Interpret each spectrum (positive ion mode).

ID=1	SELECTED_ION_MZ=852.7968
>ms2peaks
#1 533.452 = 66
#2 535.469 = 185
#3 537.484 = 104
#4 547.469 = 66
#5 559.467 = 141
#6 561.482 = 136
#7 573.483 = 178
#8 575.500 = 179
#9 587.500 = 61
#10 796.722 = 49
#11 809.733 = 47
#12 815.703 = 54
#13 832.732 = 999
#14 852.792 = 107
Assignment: Best ion formula, uncertain: C53H106NO6+. Much of the strong signal is not assigned to this ion. Eluted at 10.1 min.

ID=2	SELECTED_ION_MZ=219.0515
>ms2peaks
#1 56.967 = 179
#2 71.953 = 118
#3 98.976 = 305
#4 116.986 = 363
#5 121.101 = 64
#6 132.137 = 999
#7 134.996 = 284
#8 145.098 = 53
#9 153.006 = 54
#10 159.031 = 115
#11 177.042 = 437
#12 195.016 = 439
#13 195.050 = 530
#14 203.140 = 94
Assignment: Losses from the precursor: C2H2O to 177.042, C2H4O2 to 159.031. Eluted at 11.7 min.

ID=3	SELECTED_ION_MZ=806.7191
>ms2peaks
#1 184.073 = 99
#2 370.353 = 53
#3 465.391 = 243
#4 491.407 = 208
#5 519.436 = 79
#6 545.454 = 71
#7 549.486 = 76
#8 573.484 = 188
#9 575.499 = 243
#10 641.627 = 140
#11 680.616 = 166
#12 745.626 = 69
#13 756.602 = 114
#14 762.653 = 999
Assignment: Best ion formula, uncertain: C50H96NO6+. Eluted at 9.3 min.

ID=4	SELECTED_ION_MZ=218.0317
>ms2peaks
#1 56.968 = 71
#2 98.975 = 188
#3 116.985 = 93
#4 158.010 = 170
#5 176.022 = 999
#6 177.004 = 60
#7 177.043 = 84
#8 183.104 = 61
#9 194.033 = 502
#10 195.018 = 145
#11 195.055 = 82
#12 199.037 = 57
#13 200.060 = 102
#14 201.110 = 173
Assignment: Likely metal adduct ion. Eluted at 17.4 min.

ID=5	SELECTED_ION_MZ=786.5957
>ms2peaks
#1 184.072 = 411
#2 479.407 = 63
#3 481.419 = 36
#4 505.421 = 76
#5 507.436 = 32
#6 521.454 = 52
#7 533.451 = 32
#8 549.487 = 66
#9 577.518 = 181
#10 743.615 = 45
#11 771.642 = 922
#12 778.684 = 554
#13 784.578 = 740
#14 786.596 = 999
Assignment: Best ion formula, uncertain: C44H85NO8P+. Eluted at 9.8 min.

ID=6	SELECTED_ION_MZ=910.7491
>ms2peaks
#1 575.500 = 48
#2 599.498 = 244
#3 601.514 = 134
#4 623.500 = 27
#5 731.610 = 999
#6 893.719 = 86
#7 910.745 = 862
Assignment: Best ion formula, uncertain: C57H100NO7+. This scan alone may not settle the call. Eluted at 9.7 min.

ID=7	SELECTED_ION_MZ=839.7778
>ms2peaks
#1 535.471 = 31
#2 537.485 = 671 <C34H65O4+>
#3 539.492 = 35
#4 540.494 = 28
#5 549.483 = 158 <C30H65N2O6+>
#6 551.500 = 200 <C35H67O4+>
#7 563.501 = 999 <C31H67N2O6+>
#8 565.511 = 150
#9 566.511 = 53 <C35H68NO4+>
#10 577.516 = 541 <C32H69N2O6+>
#11 579.522 = 35
#12 591.531 = 112 <C33H71N2O6+>
#13 836.765 = 375
#14 839.775 = 415 <C51H103N2O6+ precursor>
Assignment: Best ion formula, uncertain: C51H103N2O6+. This ion alone may not settle the call. Eluted at 10.5 min.

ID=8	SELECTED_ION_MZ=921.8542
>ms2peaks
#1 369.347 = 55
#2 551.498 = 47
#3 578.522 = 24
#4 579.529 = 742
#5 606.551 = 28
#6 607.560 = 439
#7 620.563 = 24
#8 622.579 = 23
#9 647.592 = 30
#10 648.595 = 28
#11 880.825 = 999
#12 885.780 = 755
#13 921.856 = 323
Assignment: Best ion formula, uncertain: C57H113N2O6+. This ion alone may not settle the call. Eluted at 11.1 min.

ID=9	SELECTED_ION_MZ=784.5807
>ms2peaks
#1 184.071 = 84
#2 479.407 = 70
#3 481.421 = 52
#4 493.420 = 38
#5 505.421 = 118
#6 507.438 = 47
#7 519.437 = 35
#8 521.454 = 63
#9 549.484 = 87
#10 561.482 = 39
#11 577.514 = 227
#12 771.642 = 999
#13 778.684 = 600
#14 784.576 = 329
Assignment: Best ion formula, uncertain: C44H83NO8P+. This scan alone may not settle the call. Much of the strong signal is not assigned to this ion. Eluted at 9.8 min.

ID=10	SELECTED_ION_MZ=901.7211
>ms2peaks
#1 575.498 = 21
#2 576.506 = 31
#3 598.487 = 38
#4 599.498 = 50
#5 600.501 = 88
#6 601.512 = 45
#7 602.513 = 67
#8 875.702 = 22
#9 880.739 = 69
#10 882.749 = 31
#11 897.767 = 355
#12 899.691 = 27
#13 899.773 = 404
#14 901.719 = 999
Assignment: Best ion formula, uncertain: C57H98NaO6+. Eluted at 10.1 min.

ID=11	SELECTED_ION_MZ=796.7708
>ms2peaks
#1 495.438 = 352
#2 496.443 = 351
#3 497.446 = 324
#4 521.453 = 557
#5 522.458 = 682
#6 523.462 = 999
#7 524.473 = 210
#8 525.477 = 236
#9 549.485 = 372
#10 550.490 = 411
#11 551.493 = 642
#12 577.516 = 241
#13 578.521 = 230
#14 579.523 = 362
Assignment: Best ion formula, uncertain: C50H102NO5+. Much of the strong signal is not assigned to this ion. Eluted at 10.1 min.

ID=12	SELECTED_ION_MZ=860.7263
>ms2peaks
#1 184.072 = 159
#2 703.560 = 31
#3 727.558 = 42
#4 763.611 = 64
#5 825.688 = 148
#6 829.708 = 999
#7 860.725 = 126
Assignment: Best ion formula, uncertain: C53H98NO7+. This scan alone may not settle the call. Eluted at 8.9 min.

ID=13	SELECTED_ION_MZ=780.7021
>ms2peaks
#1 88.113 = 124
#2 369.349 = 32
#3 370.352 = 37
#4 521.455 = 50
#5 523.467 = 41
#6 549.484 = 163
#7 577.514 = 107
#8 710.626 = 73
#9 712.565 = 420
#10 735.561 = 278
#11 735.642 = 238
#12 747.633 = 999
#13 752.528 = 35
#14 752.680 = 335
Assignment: Best ion formula, uncertain: C48H94NO6+. Much of the strong signal is not assigned to this ion. Eluted at 9.2 min.

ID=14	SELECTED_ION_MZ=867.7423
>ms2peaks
#1 549.481 = 19
#2 551.497 = 27 <C33H68NaO4+>
#3 561.481 = 27 <C34H66NaO4+>
#4 563.498 = 371 <C34H68NaO4+>
#5 565.513 = 121 <C34H70NaO4+>
#6 575.498 = 133 <C35H68NaO4+>
#7 577.515 = 164
#8 589.514 = 298 <C36H70NaO4+>
#9 591.528 = 45
#10 603.529 = 118 <C37H72NaO4+>
#11 617.546 = 8
#12 845.753 = 13
#13 862.777 = 398
#14 867.734 = 999 <C54H100NaO6+ precursor>
Assignment: Best ion formula, uncertain: C54H100NaO6+. Eluted at 10.6 min.

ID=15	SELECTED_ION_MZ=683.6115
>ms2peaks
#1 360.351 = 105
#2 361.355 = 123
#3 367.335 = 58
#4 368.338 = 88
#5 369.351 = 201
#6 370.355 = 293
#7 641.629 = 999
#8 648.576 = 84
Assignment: Best ion formula, uncertain: C45H80NO3+. What was isolated is the M+1 isotope of that ion. Eluted at 9.3 min.

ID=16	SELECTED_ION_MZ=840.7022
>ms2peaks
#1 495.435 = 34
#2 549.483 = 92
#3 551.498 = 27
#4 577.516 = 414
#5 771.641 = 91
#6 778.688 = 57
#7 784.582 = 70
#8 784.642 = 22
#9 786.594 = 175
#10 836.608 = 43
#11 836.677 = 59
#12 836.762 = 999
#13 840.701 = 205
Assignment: Best ion formula, uncertain: C53H94NO6+. This scan alone may not settle the call. Much of the strong signal is not assigned to this ion. Eluted at 9.8 min.

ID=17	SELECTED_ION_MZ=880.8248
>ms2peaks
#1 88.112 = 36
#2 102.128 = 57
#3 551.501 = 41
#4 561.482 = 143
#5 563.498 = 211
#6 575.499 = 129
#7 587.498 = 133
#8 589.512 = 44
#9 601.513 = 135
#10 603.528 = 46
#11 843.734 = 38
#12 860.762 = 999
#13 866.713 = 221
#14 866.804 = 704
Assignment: Best ion formula, uncertain: C55H110NO6+. Eluted at 10.4 min.

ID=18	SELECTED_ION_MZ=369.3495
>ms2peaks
#1 81.072 = 38
#2 95.087 = 39
#3 109.102 = 37
#4 119.086 = 32
#5 121.102 = 28
#6 133.101 = 41 <C10H13+>
#7 135.117 = 72 <C10H15+>
#8 147.117 = 122 <C11H15+>
#9 149.133 = 41 <C11H17+>
#10 161.133 = 119 <C12H17+>
#11 175.148 = 55 <C13H19+ (loss of C14H26)>
#12 215.179 = 36 <C16H23+ (loss of C11H22)>
#13 243.211 = 32 <C18H27+ (loss of C9H18)>
#14 369.351 = 999 <C27H45+ precursor>
Assignment: Tentatively Cholesterol, CC(C)CCCC(C)C1CCC2C3CC=C4CC(O)CCC4(C)C3CCC12C (C27H46O, [M+H-H2O]+). Likely class: Steroids and steroid derivatives. Eluted at 10.9 min.
Ranked candidates for C27H46O [M+H-H2O]+: Cholesterol, CC(C)CCCC(C)C1CCC2C3CC=C4CC(O)CCC4(C)C3CCC12C: 61%; other: 39%

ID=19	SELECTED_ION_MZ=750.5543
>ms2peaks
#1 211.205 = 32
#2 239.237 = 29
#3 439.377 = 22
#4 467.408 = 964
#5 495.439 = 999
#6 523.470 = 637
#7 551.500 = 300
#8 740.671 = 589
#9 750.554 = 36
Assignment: Ranked ion formulas (unconfirmed): C47H77NO4P+ 0.09. Eluted at 9.8 min.

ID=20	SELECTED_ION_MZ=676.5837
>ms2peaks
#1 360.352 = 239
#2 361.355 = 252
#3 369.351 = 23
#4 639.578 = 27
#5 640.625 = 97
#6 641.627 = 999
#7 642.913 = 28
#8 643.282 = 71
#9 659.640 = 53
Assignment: Likely inorganic or metal-containing ion. Eluted at 9.3 min.

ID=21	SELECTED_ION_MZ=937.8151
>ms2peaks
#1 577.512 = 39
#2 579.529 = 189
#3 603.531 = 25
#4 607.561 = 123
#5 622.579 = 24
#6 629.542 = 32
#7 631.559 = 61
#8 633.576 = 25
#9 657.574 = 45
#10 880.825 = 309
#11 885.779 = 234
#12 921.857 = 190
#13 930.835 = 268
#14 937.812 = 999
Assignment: Best ion formula, uncertain: C59H110NaO6+. This scan alone may not settle the call. Eluted at 11.1 min.

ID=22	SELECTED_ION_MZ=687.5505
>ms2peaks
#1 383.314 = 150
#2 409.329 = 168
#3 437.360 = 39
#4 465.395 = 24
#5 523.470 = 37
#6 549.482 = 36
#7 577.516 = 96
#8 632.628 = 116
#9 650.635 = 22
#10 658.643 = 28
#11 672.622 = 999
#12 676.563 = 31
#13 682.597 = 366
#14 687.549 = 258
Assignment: Best ion formula, uncertain: C41H76NaO6+. This ion alone may not settle the call. Much of the strong signal is not assigned to this ion. Eluted at 9.0 min.

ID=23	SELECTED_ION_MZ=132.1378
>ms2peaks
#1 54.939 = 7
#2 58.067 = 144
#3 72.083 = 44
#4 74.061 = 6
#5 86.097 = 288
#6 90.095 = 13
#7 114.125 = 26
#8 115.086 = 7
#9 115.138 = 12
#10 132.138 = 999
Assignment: Composition C7H18NO+; not identified further. This scan alone may not settle the call. Eluted at 11.4 min.

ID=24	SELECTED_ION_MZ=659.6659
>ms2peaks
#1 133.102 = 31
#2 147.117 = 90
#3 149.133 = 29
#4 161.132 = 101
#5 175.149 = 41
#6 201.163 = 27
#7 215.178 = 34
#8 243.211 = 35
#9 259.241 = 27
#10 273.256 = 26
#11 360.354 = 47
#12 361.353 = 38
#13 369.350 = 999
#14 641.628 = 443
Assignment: Fragments with one fitting formula: 161.132 C12H17+, 147.117 C11H15+. Eluted at 9.3 min.

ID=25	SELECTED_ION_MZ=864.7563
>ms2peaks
#1 549.486 = 457 <C35H65O4+>
#2 573.484 = 313
#3 577.513 = 344
#4 712.565 = 462
#5 735.564 = 373
#6 735.646 = 329 <C46H87O6+ (loss of C7H15NO)>
#7 747.634 = 999 <C46H85NO6+•>
#8 752.676 = 389 <C46H90NO6+ (loss of C7H12O)>
#9 780.548 = 297
#10 780.695 = 516 <C52H92O4+•>
#11 790.619 = 293
#12 790.699 = 497 <C50H94O6+•>
#13 829.724 = 631 <C53H97O6+ (loss of H2O + NH3)>
#14 864.758 = 819 <C53H102NO7+ precursor>
Assignment: Best ion formula, uncertain: C53H102NO7+. This scan alone may not settle the call. Eluted at 9.2 min.

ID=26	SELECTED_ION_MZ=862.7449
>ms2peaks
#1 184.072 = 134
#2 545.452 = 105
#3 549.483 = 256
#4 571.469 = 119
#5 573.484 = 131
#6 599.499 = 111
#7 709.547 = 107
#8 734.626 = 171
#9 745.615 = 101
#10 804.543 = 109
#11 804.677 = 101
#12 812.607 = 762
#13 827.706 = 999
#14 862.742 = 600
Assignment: Composition C53H100NO7+; not identified further. This scan alone may not settle the call. Eluted at 9.0 min.

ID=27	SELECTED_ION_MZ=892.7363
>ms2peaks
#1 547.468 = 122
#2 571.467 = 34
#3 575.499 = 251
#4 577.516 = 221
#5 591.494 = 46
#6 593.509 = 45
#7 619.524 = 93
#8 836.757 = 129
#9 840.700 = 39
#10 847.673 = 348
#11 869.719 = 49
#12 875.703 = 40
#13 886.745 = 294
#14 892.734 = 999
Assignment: Best ion formula, uncertain: C57H98NO6+. Eluted at 9.8 min.

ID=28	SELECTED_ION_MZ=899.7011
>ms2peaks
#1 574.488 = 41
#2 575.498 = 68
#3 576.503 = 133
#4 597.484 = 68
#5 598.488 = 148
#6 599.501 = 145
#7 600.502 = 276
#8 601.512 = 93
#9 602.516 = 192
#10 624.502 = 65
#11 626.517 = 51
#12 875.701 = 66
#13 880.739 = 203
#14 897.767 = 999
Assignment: Best ion formula, uncertain: C57H96NaO6+. This ion alone may not settle the call. Much of the strong signal is not assigned to this ion. Eluted at 10.1 min.

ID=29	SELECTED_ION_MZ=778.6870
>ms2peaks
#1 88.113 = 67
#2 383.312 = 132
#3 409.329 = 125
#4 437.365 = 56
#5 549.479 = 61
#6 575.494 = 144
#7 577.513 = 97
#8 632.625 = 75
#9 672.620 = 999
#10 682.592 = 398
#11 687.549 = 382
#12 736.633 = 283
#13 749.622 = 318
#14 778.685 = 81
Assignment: Best ion formula, uncertain: C48H92NO6+. Eluted at 9.0 min.

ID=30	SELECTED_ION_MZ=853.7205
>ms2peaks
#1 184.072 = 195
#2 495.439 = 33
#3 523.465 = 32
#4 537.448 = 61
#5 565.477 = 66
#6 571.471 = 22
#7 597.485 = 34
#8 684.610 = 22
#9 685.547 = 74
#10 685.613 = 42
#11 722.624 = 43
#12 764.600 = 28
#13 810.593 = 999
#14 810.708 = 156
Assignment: Best ion formula, uncertain: C55H97O6+. This scan alone may not settle the call. Eluted at 9.1 min.

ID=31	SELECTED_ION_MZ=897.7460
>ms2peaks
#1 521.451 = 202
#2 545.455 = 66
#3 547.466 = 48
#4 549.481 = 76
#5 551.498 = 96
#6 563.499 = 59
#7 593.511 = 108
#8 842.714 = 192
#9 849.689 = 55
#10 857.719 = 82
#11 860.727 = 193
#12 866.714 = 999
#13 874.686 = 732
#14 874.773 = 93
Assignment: Best ion formula, uncertain: C55H102NaO7+. This spectrum alone may not be enough to confirm it. Much of the strong signal is not assigned to this ion. Eluted at 9.8 min.

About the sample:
Source: Homo sapiens
Study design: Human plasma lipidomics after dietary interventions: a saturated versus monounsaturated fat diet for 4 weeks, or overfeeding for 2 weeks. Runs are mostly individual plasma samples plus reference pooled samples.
Material: plasma
Project: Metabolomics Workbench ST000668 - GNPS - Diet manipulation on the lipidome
